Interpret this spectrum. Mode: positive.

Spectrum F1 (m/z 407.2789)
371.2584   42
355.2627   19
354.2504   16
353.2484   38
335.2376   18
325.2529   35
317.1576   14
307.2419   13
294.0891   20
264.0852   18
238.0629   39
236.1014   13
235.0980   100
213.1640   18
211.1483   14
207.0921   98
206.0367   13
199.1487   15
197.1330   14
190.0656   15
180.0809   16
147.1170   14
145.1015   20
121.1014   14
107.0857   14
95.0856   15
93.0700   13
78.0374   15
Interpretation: Main product ions: 371.2584 C24H35O3+, 353.2484 C24H33O2+, 325.2529 C23H33O+. Tentative composition C24H39O5+. Retention time: 228 s.

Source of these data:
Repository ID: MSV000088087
